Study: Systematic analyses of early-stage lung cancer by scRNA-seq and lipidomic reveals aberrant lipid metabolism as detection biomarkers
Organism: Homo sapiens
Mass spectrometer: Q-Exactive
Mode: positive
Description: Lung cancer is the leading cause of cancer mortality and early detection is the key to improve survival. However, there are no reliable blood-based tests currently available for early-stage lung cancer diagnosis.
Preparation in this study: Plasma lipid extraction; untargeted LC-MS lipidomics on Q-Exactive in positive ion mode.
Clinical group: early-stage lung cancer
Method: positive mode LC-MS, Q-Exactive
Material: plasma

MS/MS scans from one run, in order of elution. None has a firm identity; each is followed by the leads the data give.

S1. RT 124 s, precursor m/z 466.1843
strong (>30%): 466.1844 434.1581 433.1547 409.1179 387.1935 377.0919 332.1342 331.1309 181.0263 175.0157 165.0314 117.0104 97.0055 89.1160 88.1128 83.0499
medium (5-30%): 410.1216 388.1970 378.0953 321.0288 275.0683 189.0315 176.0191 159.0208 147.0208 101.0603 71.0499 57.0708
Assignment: Neutral losses: CH4O to 434.1581. Fragments with one fitting formula: 88.1128 C5H14N+, 71.0499 C4H7O+, 57.0708 C4H9+. Formula candidates: C19H33NO10P+, score 0.20.

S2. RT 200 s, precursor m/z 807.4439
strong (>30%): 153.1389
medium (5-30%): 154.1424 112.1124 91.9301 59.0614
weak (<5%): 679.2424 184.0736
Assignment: Fragments with one fitting formula: 153.1389 C9H17N2+, 112.1124 C7H14N+, 59.0614 C2H7N2+.

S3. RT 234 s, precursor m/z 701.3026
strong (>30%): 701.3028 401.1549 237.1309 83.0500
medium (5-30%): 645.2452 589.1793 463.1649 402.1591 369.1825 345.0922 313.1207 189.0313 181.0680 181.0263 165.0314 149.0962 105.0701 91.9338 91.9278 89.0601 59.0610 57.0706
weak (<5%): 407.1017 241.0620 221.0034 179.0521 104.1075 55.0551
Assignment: Neutral losses: C4H8 to 645.2452. Fragments with one fitting formula: 105.0701 C8H9+, 104.1075 C5H14NO+, 89.0601 C4H9O2+, 83.0500 C5H7O+, 59.0610 C2H7N2+, 57.0706 C4H9+, 55.0551 C4H7+. Often a marker: 89.0601 (polyethylene glycol unit); isomers are possible.

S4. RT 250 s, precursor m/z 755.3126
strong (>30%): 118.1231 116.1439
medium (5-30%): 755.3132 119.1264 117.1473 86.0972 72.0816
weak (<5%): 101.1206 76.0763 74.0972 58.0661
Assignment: Fragments with one fitting formula: 118.1231 C6H16NO+, 116.1439 C7H18N+, 86.0972 C5H12N+, 72.0816 C4H10N+.

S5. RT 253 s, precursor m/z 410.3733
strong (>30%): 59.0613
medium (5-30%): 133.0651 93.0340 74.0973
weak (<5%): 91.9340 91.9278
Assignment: Fragments with one fitting formula: 74.0973 C4H12N+, 59.0613 C2H7N2+. Formula candidates: C24H48N3O2+, score 0.16.

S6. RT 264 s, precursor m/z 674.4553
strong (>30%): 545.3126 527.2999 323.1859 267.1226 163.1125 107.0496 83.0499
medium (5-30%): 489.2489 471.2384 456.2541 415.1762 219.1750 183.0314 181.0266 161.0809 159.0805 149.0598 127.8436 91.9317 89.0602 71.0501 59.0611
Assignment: Fragments with one fitting formula: 89.0602 C4H9O2+, 71.0501 C4H7O+, 59.0611 C2H7N2+. Often a marker: 89.0602 (polyethylene glycol unit); isomers are possible.

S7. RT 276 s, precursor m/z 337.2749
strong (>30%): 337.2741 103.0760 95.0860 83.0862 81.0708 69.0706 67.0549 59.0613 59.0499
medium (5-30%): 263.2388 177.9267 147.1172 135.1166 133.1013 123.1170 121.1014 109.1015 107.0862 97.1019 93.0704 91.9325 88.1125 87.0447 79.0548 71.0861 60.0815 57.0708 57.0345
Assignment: The ion is C21H37O3+.
Peak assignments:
- 337.2741 C21H37O3+ precursor
- 263.2388 C18H31O+ loss of C3H6O2
- 147.1172 C11H15+ loss of C10H22O3
- 135.1166 C10H15+
- 133.1013 C10H13+
- 123.1170 C9H15+
- 121.1014 C9H13+
- 109.1015 C8H13+
- 107.0862 C8H11+
- 103.0760 C5H11O2+
- 97.1019 C7H13+
- 95.0860 C7H11+
- 93.0704 C7H9+
- 87.0447 C4H7O2+
- 83.0862 C6H11+
- 81.0708 C6H9+
- 79.0548 C6H7+
- 71.0861 C5H11+
- 69.0706 C5H9+
- 67.0549 C5H7+
- 59.0499 C3H7O+
- 57.0708 C4H9+
- 57.0345 C3H5O+

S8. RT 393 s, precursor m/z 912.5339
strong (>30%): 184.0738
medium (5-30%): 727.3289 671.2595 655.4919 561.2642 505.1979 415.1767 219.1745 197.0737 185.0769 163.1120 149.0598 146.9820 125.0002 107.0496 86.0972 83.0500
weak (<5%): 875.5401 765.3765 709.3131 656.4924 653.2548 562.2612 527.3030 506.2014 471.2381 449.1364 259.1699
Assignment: Fragments with one fitting formula: 86.0972 C5H12N+, 83.0500 C5H7O+.

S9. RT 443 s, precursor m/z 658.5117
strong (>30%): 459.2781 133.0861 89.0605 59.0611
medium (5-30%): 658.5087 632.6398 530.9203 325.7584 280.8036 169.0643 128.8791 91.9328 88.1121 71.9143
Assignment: Fragments with one fitting formula: 89.0605 C4H9O2+, 88.1121 C5H14N+, 59.0611 C2H7N2+. Often a marker: 89.0605 (polyethylene glycol unit); isomers are possible.

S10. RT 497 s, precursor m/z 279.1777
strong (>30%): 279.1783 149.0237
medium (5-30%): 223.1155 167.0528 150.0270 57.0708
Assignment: Neutral losses: C4H8 to 223.1155. Fragments with one fitting formula: 57.0708 C4H9+.

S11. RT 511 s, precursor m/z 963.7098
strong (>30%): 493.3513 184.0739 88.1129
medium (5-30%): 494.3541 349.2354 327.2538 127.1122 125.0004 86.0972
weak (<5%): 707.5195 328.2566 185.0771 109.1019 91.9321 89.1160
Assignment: Fragments with one fitting formula: 88.1129 C5H14N+, 86.0972 C5H12N+.

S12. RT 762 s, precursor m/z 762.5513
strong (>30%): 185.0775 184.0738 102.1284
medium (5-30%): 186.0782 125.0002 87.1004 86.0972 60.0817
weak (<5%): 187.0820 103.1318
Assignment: Fragments with one fitting formula: 102.1284 C6H16N+, 86.0972 C5H12N+, 60.0817 C3H10N+.

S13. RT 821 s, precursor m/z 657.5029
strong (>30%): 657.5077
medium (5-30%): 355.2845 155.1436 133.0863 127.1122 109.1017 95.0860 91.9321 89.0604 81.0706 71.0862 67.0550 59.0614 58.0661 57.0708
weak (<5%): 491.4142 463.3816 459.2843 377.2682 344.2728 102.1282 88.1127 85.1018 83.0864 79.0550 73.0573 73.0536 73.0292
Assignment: The ion is C39H70NaO6+. Likely class: Glycerolipids.
Peak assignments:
- 657.5077 C39H70NaO6+ precursor
- 491.4142 C31H55O4+ loss of C8H15NaO2
- 463.3816 C29H51O4+ loss of C10H19NaO2
- 155.1436 C10H19O+
- 127.1122 C8H15O+
- 109.1017 C8H13+
- 95.0860 C7H11+
- 85.1018 C6H13+
- 83.0864 C6H11+
- 81.0706 C6H9+
- 79.0550 C6H7+
- 73.0292 C3H5O2+
- 71.0862 C5H11+
- 67.0550 C5H7+
- 57.0708 C4H9+

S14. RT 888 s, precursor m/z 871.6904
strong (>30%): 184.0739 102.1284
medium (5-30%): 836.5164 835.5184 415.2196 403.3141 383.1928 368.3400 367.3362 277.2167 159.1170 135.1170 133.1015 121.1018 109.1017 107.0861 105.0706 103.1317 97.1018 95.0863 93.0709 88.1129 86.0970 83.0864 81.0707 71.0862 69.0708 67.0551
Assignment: Fragments with one fitting formula: 159.1170 C12H15+, 135.1170 C10H15+, 133.1015 C10H13+, 121.1018 C9H13+, 109.1017 C8H13+, 107.0861 C8H11+, 105.0706 C8H9+, 102.1284 C6H16N+, 97.1018 C7H13+, 95.0863 C7H11+, 93.0709 C7H9+, 88.1129 C5H14N+, 86.0970 C5H12N+, 83.0864 C6H11+, 81.0707 C6H9+, 71.0862 C5H11+, 69.0708 C5H9+, 67.0551 C5H7+.

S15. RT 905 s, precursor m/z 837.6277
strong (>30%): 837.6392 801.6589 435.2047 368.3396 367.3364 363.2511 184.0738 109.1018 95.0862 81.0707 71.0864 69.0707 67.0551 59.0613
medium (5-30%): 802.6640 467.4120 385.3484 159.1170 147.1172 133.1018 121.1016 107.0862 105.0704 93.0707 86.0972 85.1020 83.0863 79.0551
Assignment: Neutral losses: HCl to 801.6589. Fragments with one fitting formula: 159.1170 C12H15+, 147.1172 C11H15+, 133.1018 C10H13+, 121.1016 C9H13+, 109.1018 C8H13+, 107.0862 C8H11+, 105.0704 C8H9+, 95.0862 C7H11+, 93.0707 C7H9+, 86.0972 C5H12N+, 85.1020 C6H13+, 83.0863 C6H11+, 81.0707 C6H9+, 79.0551 C6H7+, 71.0864 C5H11+, 69.0707 C5H9+, 67.0551 C5H7+, 59.0613 C2H7N2+.
